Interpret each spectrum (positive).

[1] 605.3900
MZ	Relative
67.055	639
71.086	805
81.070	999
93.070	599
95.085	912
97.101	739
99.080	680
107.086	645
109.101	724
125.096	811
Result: Candidate ion formulas, none certain: C31H57O11+ (score 0.23, explains 100%). Low-mass fragments fit 109.101 C8H13+, 107.086 C8H11+, 97.101 C7H13+, 95.085 C7H11+, 93.070 C7H9+, 81.070 C6H9+, 71.086 C5H11+, 67.055 C5H7+. RT = 329 s

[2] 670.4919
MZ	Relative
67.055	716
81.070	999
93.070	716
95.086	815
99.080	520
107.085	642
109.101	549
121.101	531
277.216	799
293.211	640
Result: Candidate ion formulas, none certain: C37H68NO9+ (score 0.12, explains 100%). Low-mass fragments fit 109.101 C8H13+, 107.085 C8H11+, 95.086 C7H11+, 93.070 C7H9+, 81.070 C6H9+, 67.055 C5H7+. RT = 323 s

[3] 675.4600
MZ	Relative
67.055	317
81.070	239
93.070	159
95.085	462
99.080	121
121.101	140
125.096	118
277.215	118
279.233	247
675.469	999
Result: Candidate ion formulas, none certain: C43H63O6+ (score 0.17, explains 96%). Low-mass fragments fit 95.085 C7H11+, 93.070 C7H9+, 81.070 C6H9+, 67.055 C5H7+. RT = 337 s

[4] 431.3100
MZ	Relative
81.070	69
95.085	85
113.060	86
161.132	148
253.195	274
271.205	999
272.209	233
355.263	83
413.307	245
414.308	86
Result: Low-mass fragments fit 161.132 C12H17+, 95.085 C7H11+, 81.070 C6H9+. RT = 328 s

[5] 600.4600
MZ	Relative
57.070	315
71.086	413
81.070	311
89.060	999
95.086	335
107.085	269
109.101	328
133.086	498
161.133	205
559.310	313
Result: Low-mass fragments fit 161.133 C12H17+, 109.101 C8H13+, 107.085 C8H11+, 95.086 C7H11+, 89.060 C4H9O2+, 81.070 C6H9+, 71.086 C5H11+, 57.070 C4H9+. RT = 327 s

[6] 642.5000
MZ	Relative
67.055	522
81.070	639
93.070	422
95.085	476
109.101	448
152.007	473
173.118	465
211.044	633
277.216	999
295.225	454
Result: Low-mass fragments fit 109.101 C8H13+, 95.085 C7H11+, 93.070 C7H9+, 81.070 C6H9+, 67.055 C5H7+. RT = 325 s

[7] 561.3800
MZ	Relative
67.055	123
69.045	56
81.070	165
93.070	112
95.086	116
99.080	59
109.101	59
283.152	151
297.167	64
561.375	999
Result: Low-mass fragments fit 109.101 C8H13+, 95.086 C7H11+, 93.070 C7H9+, 81.070 C6H9+, 69.045 C3H5N2+, 67.055 C5H7+. RT = 335 s

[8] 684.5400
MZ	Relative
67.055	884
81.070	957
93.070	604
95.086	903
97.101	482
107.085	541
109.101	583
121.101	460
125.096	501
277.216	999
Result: Best ion formula, uncertain: C39H74NO8+. RT = 336 s.
Fragment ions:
- 67.055 C5H7+
- 81.070 C6H9+
- 93.070 C7H9+
- 95.086 C7H11+
- 97.101 C7H13+
- 107.085 C8H11+
- 109.101 C8H13+
- 125.096 C8H13O+
- 277.216 C18H29O2+

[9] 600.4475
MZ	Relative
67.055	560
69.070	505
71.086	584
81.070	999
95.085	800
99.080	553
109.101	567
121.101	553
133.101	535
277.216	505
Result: Candidate ion formulas, none certain: C33H62NO8+ (score 0.41, explains 100%). Low-mass fragments fit 109.101 C8H13+, 95.085 C7H11+, 81.070 C6H9+, 71.086 C5H11+, 69.070 C5H9+, 67.055 C5H7+. RT = 323 s

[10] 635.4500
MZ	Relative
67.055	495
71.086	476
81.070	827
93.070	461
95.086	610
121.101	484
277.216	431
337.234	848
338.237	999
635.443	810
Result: Low-mass fragments fit 95.086 C7H11+, 93.070 C7H9+, 81.070 C6H9+, 71.086 C5H11+, 67.055 C5H7+. RT = 331 s

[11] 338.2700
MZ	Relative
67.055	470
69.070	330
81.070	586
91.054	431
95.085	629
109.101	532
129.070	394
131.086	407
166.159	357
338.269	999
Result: Ion formula C20H36NO3+; adduct and structure open. A better scan would help confirm this. RT = 324 s.
Fragment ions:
- 67.055 C5H7+
- 69.070 C5H9+
- 81.070 C6H9+
- 91.054 C7H7+
- 95.085 C7H11+
- 109.101 C8H13+
- 129.070 C10H9+
- 131.086 C10H11+
- 166.159 C11H20N+
- 338.269 precursor

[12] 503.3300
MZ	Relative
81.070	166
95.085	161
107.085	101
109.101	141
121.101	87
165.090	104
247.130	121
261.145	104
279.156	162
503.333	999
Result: Candidate ion formulas, none certain: C25H47N2O8+ (score 0.30, explains 96%). Low-mass fragments fit 109.101 C8H13+, 107.085 C8H11+, 95.085 C7H11+, 81.070 C6H9+. RT = 332 s

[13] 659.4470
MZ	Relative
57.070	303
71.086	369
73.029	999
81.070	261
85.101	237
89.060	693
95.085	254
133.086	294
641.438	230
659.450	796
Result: Best ion formula, uncertain: C37H64NaO8+. Another ion of the same compound would help confirm this. RT = 328 s.
Fragment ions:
- 57.070 C4H9+
- 71.086 C5H11+
- 73.029 C3H5O2+
- 81.070 C6H9+
- 85.101 C6H13+
- 95.085 C7H11+
- 641.438 C37H62NaO7+
- 659.450 precursor

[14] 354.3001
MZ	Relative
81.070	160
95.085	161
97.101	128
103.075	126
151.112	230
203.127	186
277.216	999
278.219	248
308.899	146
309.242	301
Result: A weak lead: FA 21:3;O, C21H36O3, [M+NH4]+. RT = 334 s.
Fragment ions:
- 81.070 C6H9+
- 95.085 C7H11+
- 97.101 C7H13+
- 103.075 C5H11O2+
- 151.112 C10H15O+
- 277.216 C18H29O2+
- 309.242 C19H33O3+

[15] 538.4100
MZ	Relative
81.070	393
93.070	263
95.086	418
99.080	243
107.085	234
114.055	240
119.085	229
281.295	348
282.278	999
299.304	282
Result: Best ion formula, uncertain: C31H56NO6+. RT = 335 s.
Fragment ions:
- 81.070 C6H9+
- 93.070 C7H9+
- 95.086 C7H11+
- 99.080 C6H11O+
- 107.085 C8H11+
- 119.085 C9H11+
- 282.278 C18H36NO+

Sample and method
Sample origin: Mus musculus
Acquired on: Q Exactive
Preparation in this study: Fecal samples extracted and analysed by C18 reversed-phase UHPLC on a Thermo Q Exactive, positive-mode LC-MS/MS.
Sample metadata: medium: regular chow diet; latitude and longitude as deposited: 42.06 N, 87.67 W; method: C18 RP UHPLC, Q Exactive, positive mode; time: before sleep disruption; strain: C57BL/6N; material: feces; treatment: sleep disruption
Study: ONR MouseStudy
Repository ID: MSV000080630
